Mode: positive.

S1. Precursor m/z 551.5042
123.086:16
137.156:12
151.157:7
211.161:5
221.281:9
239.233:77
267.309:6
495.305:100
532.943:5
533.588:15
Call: Tentative composition C35H67O4+. Much of the strong signal is not assigned to this ion. Retention time: 23.6 min.

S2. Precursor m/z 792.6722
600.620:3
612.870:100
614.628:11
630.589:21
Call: Composition C48H90NO7+; not identified further. This scan alone may not settle the call. Much of the strong signal is not assigned to this ion. Retention time: 23.6 min.

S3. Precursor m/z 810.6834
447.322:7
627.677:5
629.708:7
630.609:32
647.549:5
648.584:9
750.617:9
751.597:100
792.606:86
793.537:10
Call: Tentative composition C48H92NO8+. Retention time: 23.6 min.

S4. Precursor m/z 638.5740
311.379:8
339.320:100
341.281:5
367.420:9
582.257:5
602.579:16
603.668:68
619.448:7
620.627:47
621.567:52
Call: Tentative composition C39H76NO5+. Much of the strong signal is not assigned to this ion. Retention time: 23.7 min.

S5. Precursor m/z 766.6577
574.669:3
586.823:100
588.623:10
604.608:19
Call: Tentative composition C46H88NO7+. Much of the strong signal is not assigned to this ion. Retention time: 23.7 min.

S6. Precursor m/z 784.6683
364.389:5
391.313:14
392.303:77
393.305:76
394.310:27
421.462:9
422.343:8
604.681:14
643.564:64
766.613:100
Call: Tentative composition C46H90NO8+. This scan alone may not settle the call. Retention time: 23.7 min.
Peak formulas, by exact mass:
- 392.303: C20H42NO6+
- 393.305: C27H39NO+•
- 422.343: C29H44NO+
- 604.681: C42H86N+

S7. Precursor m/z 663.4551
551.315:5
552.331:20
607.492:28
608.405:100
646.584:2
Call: Likely Tris(2,4-di-tert-butylphenyl)phosphate, CC(C)(C)c1ccc(OP(=O)(Oc2ccc(C(C)(C)C)cc2C(C)(C)C)Oc2ccc(C(C)(C)C)cc2C(C)(C)C)c(C(C)(C)C)c1 (C42H63O4P, [M+H]+). This scan alone may not settle the call. Retention time: 23.8 min.
Peak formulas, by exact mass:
- 608.405: C38H57O4P+•
Candidates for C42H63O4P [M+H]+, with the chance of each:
- Tris(2,4-di-tert-butylphenyl)phosphate, CC(C)(C)c1ccc(OP(=O)(Oc2ccc(C(C)(C)C)cc2C(C)(C)C)Oc2ccc(C(C)(C)C)cc2C(C)(C)C)c(C(C)(C)C)c1: 74%
- other: 26%

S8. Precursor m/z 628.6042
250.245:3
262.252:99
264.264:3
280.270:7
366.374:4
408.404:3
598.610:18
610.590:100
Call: Tentative composition C42H78NO2+. Retention time: 23.8 min.

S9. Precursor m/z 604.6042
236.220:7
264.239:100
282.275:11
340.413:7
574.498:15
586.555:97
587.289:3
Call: Composition C40H78NO2+; not identified further. This scan alone may not settle the call. Much of the strong signal is not assigned to this ion. Retention time: 23.8 min.

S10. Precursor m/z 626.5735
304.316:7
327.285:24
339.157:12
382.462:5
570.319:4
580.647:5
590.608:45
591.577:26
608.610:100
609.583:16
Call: Tentative composition C38H76NO5+. Much of the strong signal is not assigned to this ion. Retention time: 23.8 min.

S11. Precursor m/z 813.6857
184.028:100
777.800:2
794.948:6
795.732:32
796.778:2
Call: Probably SM 42:2;O2, C47H93N2O6P, as [M+H]+. This scan alone may not settle the call. Retention time: 23.8 min.

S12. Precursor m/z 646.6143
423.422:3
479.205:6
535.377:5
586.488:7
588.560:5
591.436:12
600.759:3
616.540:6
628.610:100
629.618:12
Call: Tentative composition C42H80NO3+. This scan alone may not settle the call. Retention time: 23.8 min.

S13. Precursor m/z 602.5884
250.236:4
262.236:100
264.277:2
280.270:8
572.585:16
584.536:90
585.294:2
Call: Composition C40H76NO2+; not identified further. This scan alone may not settle the call. Much of the strong signal is not assigned to this ion. Retention time: 23.9 min.

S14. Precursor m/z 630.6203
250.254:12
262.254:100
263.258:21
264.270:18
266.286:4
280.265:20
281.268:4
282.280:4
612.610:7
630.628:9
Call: A weak lead: Cer 42:2;O2, C42H81NO3, [M+H-H2O]+. Retention time: 23.9 min.
Peak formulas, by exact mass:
- 250.254: C17H32N+
- 262.254: C18H32N+
- 264.270: C18H34N+
- 280.265: C18H34NO+
- 282.280: C18H36NO+
- 612.610: C42H78NO+ (loss of H2O)

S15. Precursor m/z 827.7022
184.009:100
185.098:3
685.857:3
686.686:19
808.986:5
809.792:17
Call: A weak lead: SM 43:2;O2, C48H95N2O6P, [M+H]+. This scan alone may not settle the call. Retention time: 23.9 min.
Peak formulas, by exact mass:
- 686.686: C46H88NO2+

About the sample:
Species: Homo sapiens
MS platform: LTQ Orbitrap Velos
Time: 24 h
Strain: HEK293T-ACE2
Treatment: mock infection
Material: cells
Title: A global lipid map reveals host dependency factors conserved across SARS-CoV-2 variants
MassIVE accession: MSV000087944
